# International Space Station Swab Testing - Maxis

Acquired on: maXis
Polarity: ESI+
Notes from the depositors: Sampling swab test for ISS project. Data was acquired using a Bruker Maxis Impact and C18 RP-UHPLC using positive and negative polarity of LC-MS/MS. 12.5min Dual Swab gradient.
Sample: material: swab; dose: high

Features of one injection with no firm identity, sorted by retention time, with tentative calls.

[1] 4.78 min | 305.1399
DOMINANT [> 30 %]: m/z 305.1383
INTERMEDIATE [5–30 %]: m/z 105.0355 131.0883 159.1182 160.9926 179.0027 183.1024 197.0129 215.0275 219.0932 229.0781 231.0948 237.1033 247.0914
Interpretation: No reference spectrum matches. No formula scored well.

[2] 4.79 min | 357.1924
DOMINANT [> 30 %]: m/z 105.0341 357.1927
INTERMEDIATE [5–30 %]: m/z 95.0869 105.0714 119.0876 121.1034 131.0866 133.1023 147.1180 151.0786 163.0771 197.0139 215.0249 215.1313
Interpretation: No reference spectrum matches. Ranked ion formulas (unconfirmed): C17H30N2O4P+, score 0.12. Fragments with one fitting formula: 121.1034 C9H13+, 95.0869 C7H11+.

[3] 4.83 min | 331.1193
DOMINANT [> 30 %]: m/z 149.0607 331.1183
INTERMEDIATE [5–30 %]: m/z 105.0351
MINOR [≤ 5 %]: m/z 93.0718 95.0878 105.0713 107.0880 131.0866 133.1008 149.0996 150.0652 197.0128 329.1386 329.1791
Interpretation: C18H19O6+; most likely C18H18O6 as [M+H]+. No structure assigned. A better scan would help confirm this. Estimated probability 0.81.
Fragment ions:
93.0718 = C7H9+
95.0878 = C7H11+
105.0351 = C7H5O+
105.0713 = C8H9+
131.0866 = C10H11+
133.1008 = C10H13+ (C8H6O6 lost)
149.0607 = C9H9O2+ (C9H10O4 lost)
331.1183 = precursor
Structure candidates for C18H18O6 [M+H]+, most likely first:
O=C(OCCOOCCOC(=O)c1ccccc1)c1ccccc1 (in silico): 0.09
O=C(OCCOCCOC(=O)c1ccccc1O)c1ccccc1 (in silico): 0.03
other: 0.88

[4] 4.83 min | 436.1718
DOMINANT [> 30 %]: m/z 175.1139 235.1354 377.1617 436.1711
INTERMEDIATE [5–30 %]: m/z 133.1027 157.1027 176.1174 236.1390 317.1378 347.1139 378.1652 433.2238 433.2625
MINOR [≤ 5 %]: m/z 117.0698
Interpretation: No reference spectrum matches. Ranked ion formulas (unconfirmed): C20H26N3O8+, score 0.10.

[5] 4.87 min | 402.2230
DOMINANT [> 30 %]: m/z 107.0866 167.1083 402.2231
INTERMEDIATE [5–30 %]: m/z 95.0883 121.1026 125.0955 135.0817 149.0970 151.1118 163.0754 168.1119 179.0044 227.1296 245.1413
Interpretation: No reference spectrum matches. Ranked ion formulas (unconfirmed): C18H32N3O7+, score 0.16. Fragments with one fitting formula: 121.1026 C9H13+, 107.0866 C8H11+.

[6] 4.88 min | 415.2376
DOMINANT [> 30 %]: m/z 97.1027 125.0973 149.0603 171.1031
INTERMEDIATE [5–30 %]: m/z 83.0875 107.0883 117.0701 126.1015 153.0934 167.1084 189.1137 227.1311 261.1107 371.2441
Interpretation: Best ion formula, uncertain: C21H35O8+. A better scan would help confirm this. Estimated probability 0.60.
Fragment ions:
83.0875 = C6H11+
97.1027 = C7H13+
117.0701 = C9H9+
125.0973 = C8H13O+
149.0603 = C9H9O2+
153.0934 = C9H13O2+
167.1084 = C10H15O2+
171.1031 = C9H15O3+
189.1137 = C9H17O4+
227.1311 = C12H19O4+ (C9H16O4 lost)
371.2441 = C20H35O6+ (CO2 lost)

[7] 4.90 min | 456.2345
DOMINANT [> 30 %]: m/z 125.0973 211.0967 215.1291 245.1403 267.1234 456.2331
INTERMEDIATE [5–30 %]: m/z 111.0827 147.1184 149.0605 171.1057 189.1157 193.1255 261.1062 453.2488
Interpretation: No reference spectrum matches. No formula scored well. Fragments with one fitting formula: 111.0827 C7H11O+.

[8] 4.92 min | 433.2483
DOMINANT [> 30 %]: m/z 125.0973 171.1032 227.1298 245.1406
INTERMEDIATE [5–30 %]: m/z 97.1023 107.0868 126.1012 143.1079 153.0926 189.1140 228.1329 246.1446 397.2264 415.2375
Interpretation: Best ion formula, uncertain: C21H37O9+.
Fragment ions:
97.1023 = C7H13+
107.0868 = C8H11+
125.0973 = C8H13O+
143.1079 = C8H15O2+
153.0926 = C9H13O2+
171.1032 = C9H15O3+
189.1140 = C9H17O4+
227.1298 = C12H19O4+
245.1406 = C12H21O5+ (C9H16O4 lost)
397.2264 = C21H33O7+ (2 H2O lost)
415.2375 = C21H35O8+ (H2O lost)

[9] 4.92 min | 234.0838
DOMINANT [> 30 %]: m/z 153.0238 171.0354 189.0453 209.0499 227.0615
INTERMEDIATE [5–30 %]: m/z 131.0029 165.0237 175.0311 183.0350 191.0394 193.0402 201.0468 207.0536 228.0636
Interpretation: Reads as metal adduct ion. Estimated probability 0.67.

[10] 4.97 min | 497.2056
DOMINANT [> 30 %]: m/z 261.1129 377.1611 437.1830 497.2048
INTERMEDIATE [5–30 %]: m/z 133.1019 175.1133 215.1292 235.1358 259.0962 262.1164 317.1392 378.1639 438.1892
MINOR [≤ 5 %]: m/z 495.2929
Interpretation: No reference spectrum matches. No formula scored well. Neutral losses: C2H4O2 to 437.1830, C6H12O6 to 317.1392.

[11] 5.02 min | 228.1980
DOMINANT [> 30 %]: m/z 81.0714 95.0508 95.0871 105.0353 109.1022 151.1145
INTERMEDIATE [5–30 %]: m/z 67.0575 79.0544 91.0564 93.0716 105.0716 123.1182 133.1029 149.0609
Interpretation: Best ion formula, uncertain: C13H26NO2+. Estimated probability 0.83.
Fragment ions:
79.0544 = C6H7+ (C7H19NO2 lost)
81.0714 = C6H9+ (C7H17NO2 lost)
91.0564 = C7H7+ (C6H19NO2 lost)
93.0716 = C7H9+ (C6H17NO2 lost)
95.0508 = C6H7O+ (C7H19NO lost)
95.0871 = C7H11+ (C6H15NO2 lost)
105.0716 = C8H9+ (C5H17NO2 lost)
109.1022 = C8H13+ (C5H13NO2 lost)
123.1182 = C9H15+ (C4H11NO2 lost)
133.1029 = C10H13+ (C3H13NO2 lost)

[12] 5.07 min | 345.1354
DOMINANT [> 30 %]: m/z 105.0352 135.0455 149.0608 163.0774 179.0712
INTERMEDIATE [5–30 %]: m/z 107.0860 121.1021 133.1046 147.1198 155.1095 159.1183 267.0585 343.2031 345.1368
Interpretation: Best ion formula, uncertain: C19H21O6+. A better scan would help confirm this. Estimated probability 0.69.
Fragment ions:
105.0352 = C7H5O+
107.0860 = C8H11+
121.1021 = C9H13+
135.0455 = C8H7O2+
149.0608 = C9H9O2+ (C10H12O4 lost)
159.1183 = C12H15+ (C7H6O6 lost)
163.0774 = C10H11O2+ (C9H10O4 lost)
179.0712 = C10H11O3+ (C9H10O3 lost)
345.1368 = precursor

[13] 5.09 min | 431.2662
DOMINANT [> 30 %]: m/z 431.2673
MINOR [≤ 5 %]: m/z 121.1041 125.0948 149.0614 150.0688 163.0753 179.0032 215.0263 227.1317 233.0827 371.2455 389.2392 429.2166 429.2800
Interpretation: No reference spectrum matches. No formula scored well. Neutral losses: C2H4O2 to 371.2455.

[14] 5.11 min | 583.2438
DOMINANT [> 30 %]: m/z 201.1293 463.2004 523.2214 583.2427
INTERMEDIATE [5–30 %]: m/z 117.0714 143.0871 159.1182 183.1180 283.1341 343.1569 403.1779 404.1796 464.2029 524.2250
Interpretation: Best ion formula, uncertain: C26H40NaO13+. A better scan would help confirm this. Estimated probability 0.66.
Fragment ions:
117.0714 = C9H9+
143.0871 = C11H11+
159.1182 = C12H15+
183.1180 = C14H15+
201.1293 = C14H17O+
403.1779 = C20H28NaO7+ (C6H12O6 lost)
583.2427 = precursor

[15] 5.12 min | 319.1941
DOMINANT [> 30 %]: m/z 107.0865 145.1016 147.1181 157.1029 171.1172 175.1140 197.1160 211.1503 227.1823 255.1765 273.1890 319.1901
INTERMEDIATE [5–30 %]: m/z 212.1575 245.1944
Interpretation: Best ion formula, uncertain: C19H27O4+. A better scan would help confirm this. Estimated probability 0.78.
Fragment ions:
107.0865 = C8H11+
145.1016 = C11H13+ (C8H14O4 lost)
147.1181 = C11H15+ (C8H12O4 lost)
157.1029 = C12H13+ (C7H14O4 lost)
171.1172 = C13H15+ (C6H12O4 lost)
175.1140 = C12H15O+ (C7H12O3 lost)
197.1160 = C11H17O3+ (C8H10O lost)
211.1503 = C16H19+ (C3H8O4 lost)
227.1823 = C17H23+ (C2H4O4 lost)
255.1765 = C18H23O+ (CH2O2 + H2O lost)
273.1890 = C18H25O2+ (CH2O2 lost)
319.1901 = precursor
